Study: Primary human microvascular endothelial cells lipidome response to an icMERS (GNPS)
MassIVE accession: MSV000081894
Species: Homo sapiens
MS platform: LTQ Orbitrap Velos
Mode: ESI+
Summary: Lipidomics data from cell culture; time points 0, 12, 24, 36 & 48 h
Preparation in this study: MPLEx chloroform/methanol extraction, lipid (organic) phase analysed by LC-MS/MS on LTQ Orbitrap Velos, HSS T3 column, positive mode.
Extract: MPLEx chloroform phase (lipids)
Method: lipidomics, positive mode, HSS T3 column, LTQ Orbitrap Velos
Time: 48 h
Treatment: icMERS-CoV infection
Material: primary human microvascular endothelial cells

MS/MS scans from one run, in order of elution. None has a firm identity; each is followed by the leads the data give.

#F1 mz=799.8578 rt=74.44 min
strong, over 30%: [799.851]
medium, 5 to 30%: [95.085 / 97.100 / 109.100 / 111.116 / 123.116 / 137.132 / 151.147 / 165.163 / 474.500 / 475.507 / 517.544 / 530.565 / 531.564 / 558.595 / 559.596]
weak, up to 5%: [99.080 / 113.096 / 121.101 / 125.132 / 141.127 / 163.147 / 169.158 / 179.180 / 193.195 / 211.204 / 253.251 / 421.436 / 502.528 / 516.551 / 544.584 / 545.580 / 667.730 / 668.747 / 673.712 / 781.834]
By mass alone: 165.163 C12H21+, 163.147 C12H19+, 151.147 C11H19+, 137.132 C10H17+, 125.132 C9H17+, 123.116 C9H15+, 121.101 C9H13+, 111.116 C8H15+, 109.100 C8H13+, 97.100 C7H13+, 95.085 C7H11+.

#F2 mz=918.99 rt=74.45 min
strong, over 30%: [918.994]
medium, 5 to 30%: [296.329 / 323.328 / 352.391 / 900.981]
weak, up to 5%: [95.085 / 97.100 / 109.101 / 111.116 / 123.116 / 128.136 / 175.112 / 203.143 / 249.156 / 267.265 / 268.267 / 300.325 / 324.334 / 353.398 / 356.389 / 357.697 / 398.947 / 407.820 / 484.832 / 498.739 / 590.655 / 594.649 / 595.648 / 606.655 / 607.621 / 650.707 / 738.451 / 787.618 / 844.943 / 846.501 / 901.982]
By mass alone: 123.116 C9H15+, 111.116 C8H15+, 109.101 C8H13+, 97.100 C7H13+, 95.085 C7H11+.

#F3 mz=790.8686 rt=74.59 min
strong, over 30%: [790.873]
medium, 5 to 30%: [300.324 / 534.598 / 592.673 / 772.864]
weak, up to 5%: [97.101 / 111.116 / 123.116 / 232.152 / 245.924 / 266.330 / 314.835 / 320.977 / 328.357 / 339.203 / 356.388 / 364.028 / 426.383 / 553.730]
By mass alone: 123.116 C9H15+, 111.116 C8H15+, 97.101 C7H13+.

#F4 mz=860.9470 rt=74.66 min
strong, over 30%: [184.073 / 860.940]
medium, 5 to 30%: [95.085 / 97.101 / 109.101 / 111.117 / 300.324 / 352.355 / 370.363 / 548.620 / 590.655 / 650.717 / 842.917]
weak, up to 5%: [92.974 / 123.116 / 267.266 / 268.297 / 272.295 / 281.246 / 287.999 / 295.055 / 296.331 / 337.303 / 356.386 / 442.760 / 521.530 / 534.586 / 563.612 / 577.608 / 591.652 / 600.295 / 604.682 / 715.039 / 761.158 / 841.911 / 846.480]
By mass alone: 123.116 C9H15+, 111.117 C8H15+, 109.101 C8H13+, 97.101 C7H13+, 95.085 C7H11+.

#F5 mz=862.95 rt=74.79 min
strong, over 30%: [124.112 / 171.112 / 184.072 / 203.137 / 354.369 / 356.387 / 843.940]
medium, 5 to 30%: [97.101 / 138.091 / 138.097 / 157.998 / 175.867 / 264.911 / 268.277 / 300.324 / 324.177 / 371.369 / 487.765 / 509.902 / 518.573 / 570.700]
By mass alone: 124.112 C8H14N+, 97.101 C7H13+.

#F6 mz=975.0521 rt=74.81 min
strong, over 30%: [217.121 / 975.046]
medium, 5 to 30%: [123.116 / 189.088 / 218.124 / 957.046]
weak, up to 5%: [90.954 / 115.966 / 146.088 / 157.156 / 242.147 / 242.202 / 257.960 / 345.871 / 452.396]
By mass alone: 123.116 C9H15+.

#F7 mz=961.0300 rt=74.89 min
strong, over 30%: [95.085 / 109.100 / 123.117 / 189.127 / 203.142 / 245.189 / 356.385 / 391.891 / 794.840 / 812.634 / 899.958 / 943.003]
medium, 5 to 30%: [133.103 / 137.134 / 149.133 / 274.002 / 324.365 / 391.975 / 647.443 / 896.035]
By mass alone: 149.133 C11H17+, 123.117 C9H15+, 109.100 C8H13+, 95.085 C7H11+.

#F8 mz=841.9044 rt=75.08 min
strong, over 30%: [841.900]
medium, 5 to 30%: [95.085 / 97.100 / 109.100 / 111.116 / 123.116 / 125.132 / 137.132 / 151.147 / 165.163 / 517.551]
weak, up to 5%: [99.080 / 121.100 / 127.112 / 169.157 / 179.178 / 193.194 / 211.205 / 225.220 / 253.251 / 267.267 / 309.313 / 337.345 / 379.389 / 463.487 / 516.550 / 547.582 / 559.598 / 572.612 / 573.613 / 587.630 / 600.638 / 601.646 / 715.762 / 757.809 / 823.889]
By mass alone: 165.163 C12H21+, 151.147 C11H19+, 137.132 C10H17+, 127.112 C8H15O+, 125.132 C9H17+, 123.116 C9H15+, 121.100 C9H13+, 111.116 C8H15+, 109.100 C8H13+, 97.100 C7H13+, 95.085 C7H11+.

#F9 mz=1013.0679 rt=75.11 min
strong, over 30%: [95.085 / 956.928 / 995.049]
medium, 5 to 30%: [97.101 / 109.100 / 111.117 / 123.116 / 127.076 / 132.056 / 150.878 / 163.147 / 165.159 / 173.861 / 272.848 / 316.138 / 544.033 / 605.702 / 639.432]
By mass alone: 163.147 C12H19+, 123.116 C9H15+, 111.117 C8H15+, 109.100 C8H13+, 97.101 C7H13+, 95.085 C7H11+.

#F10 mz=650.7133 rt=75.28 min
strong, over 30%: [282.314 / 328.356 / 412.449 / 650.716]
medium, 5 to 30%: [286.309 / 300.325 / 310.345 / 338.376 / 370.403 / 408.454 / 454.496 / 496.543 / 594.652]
Not annotated.

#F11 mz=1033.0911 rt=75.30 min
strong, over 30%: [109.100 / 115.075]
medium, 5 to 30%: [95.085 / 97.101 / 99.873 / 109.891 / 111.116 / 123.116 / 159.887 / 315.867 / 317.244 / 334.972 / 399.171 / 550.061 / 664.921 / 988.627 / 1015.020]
By mass alone: 123.116 C9H15+, 111.116 C8H15+, 109.100 C8H13+, 97.101 C7H13+, 95.085 C7H11+.

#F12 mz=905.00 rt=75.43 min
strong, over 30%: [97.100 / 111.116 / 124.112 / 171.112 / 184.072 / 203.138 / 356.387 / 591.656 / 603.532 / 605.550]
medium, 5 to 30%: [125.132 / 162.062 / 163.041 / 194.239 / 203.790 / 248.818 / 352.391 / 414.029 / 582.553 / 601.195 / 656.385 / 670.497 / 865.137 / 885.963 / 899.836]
By mass alone: 125.132 C9H17+, 124.112 C8H14N+, 111.116 C8H15+, 97.100 C7H13+.

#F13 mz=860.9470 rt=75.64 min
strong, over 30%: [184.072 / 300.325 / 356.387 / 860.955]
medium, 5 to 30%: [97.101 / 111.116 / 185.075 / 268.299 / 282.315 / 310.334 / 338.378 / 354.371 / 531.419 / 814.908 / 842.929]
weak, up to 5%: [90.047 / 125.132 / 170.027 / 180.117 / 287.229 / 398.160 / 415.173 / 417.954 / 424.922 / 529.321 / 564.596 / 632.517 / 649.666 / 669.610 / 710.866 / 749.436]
By mass alone: 125.132 C9H17+, 111.116 C8H15+, 97.101 C7H13+.

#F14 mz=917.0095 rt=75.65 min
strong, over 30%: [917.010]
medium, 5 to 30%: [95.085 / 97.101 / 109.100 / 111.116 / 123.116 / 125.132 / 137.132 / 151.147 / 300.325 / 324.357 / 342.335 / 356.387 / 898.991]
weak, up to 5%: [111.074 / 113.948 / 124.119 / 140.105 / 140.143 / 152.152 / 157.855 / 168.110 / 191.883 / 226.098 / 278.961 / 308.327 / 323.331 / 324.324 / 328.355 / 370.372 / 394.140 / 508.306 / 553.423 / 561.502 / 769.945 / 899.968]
By mass alone: 151.147 C11H19+, 140.143 C9H18N+, 137.132 C10H17+, 125.132 C9H17+, 123.116 C9H15+, 111.116 C8H15+, 109.100 C8H13+, 97.101 C7H13+, 95.085 C7H11+.

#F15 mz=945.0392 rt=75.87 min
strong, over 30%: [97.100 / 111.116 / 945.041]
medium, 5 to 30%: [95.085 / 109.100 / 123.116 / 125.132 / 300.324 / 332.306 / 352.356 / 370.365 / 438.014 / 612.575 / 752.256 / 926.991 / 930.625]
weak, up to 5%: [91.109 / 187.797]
By mass alone: 125.132 C9H17+, 123.116 C9H15+, 111.116 C8H15+, 109.100 C8H13+, 97.100 C7H13+, 95.085 C7H11+.

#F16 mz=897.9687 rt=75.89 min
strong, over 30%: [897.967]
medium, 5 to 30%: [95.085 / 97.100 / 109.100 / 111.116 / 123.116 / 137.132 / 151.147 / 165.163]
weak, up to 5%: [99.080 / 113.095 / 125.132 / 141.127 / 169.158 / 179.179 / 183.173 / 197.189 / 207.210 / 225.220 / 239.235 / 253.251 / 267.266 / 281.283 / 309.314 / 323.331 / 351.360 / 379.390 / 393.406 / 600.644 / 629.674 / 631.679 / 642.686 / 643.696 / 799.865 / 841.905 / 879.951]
By mass alone: 165.163 C12H21+, 151.147 C11H19+, 137.132 C10H17+, 125.132 C9H17+, 123.116 C9H15+, 111.116 C8H15+, 109.100 C8H13+, 97.100 C7H13+, 95.085 C7H11+.
